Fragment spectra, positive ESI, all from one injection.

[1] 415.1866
- VS, over 50%: 116.0530 [C5H10NS+],172.1152 [C9H18NS+]
- S, 15 to 50%: 57.0706 [C4H9+],59.9909 [CH2NS+],297.2979,298.3008,343.3585
- M, 4 to 15%: 129.1022 [C6H13N2O+],296.2941,342.3560,415.1853 [C18H36N2NaOS3+ (precursor)]
- W, up to 4%: 86.0968,117.0566,130.1057,173.1187,204.0876,210.0922,243.0727,299.3032,344.3608
What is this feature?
C18H36N2NaOS3+; most likely C18H36N2OS3 as [M+Na]+. No structure assigned. Another ion of the same compound would help confirm this. Estimated probability 0.83. Retention time: 2525 s.

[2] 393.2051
- VS, over 50%: 57.0706 [C4H9+],116.0530 [C5H10NS+],172.1152 [C9H18NS+]
- S, 15 to 50%: 59.9909 [CH2NS+],204.0874 [C9H18NS2+]
- M, 4 to 15%: 55.0550 [C4H7+],89.0425 [C4H9S+]
- W, up to 4%: 117.0566,128.1434,130.0684,156.1382,173.1185
What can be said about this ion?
C18H37N2OS3+; most likely C18H36N2OS3 as [M+H]+. No structure assigned. Estimated probability 0.89. Retention time: 2524 s.
Structure candidates for C18H36N2OS3 [M+H]+, most likely first: CCCCN(CCCC)C(=O)SSC(=S)N(CCCC)CCCC (in silico) (0.16); CCCCN(CCCC)C(=S)S(=O)C(=S)N(CCCC)CCCC (in silico) (0.03); other (0.81)

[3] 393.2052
- VS, over 50%: 57.0706 [C4H9+],116.0530 [C5H10NS+],172.1153 [C9H18NS+]
- S, 15 to 50%: 59.9909 [CH2NS+],204.0873 [C9H18NS2+]
- M, 4 to 15%: 55.0549 [C4H7+],89.0421 [C4H9S+],128.1431 [C8H18N+]
- W, up to 4%: 86.0966,130.0684,156.1378,173.1183
What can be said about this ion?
C18H37N2OS3+; most likely C18H36N2OS3 as [M+H]+. No structure assigned. Estimated probability 0.89. Retention time: 2524 s.
Structure candidates for C18H36N2OS3 [M+H]+, most likely first: CCCCN(CCCC)C(=O)SSC(=S)N(CCCC)CCCC (in silico) (0.16); CCCCN(CCCC)C(=S)S(=O)C(=S)N(CCCC)CCCC (in silico) (0.03); other (0.81)

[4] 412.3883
- VS, over 50%: 296.2944 [C19H38NO+]
- S, 15 to 50%: 341.3522 [C21H45N2O+]
- M, 4 to 15%: 129.1023 [C6H13N2O+],297.2976
- W, up to 4%: 86.0970,103.1233,174.1602,342.3549
Best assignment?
Tentative composition C24H50N3O2+. Estimated probability 0.88. Retention time: 2523 s.

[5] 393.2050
- VS, over 50%: 57.0706 [C4H9+],116.0530 [C5H10NS+],172.1152 [C9H18NS+]
- S, 15 to 50%: 59.9909 [CH2NS+],204.0873 [C9H18NS2+]
- M, 4 to 15%: 55.0549 [C4H7+],89.0423 [C4H9S+],128.1433 [C8H18N+]
- W, up to 4%: 117.0563,130.0683,156.1382,173.1185
Best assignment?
C18H37N2OS3+; most likely C18H36N2OS3 as [M+H]+. No structure assigned. Estimated probability 0.89. Retention time: 2523 s.
Structure candidates for C18H36N2OS3 [M+H]+, most likely first: CCCCN(CCCC)C(=O)SSC(=S)N(CCCC)CCCC (in silico) (0.16); CCCCN(CCCC)C(=S)S(=O)C(=S)N(CCCC)CCCC (in silico) (0.03); other (0.81)

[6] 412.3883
- VS, over 50%: 296.2943 [C19H38NO+]
- S, 15 to 50%: 341.3521 [C21H45N2O+]
- M, 4 to 15%: 129.1022 [C6H13N2O+],297.2977,342.3557
- W, up to 4%: 86.0968,103.1233,174.1599
Which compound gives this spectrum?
Tentative composition C24H50N3O2+. Estimated probability 0.88. Retention time: 2524 s.

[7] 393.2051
- VS, over 50%: 57.0706 [C4H9+],116.0530 [C5H10NS+],172.1152 [C9H18NS+]
- S, 15 to 50%: 59.9909 [CH2NS+],204.0872 [C9H18NS2+]
- M, 4 to 15%: 89.0424 [C4H9S+],128.1432 [C8H18N+]
- W, up to 4%: 55.0549,117.0563,130.0685,156.1384,173.1187
Identity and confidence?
C18H37N2OS3+; most likely C18H36N2OS3 as [M+H]+. No structure assigned. Estimated probability 0.89. Retention time: 2525 s.
Structure candidates for C18H36N2OS3 [M+H]+, most likely first: CCCCN(CCCC)C(=O)SSC(=S)N(CCCC)CCCC (in silico) (0.16); CCCCN(CCCC)C(=S)S(=O)C(=S)N(CCCC)CCCC (in silico) (0.03); other (0.81)

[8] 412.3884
- VS, over 50%: 296.2943 [C19H38NO+]
- S, 15 to 50%: 341.3521 [C21H45N2O+]
- M, 4 to 15%: 129.1022 [C6H13N2O+],297.2976,342.3557
- W, up to 4%: 86.0968,103.1232,174.1600,367.3318
Which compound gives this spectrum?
Tentative composition C24H50N3O2+. Estimated probability 0.88. Retention time: 2525 s.

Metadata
Source given for the study: environmental samples
Study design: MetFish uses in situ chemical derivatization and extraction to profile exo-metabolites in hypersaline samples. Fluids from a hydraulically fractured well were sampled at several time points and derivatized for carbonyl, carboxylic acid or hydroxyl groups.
Method: carboxylic derivatization
Study: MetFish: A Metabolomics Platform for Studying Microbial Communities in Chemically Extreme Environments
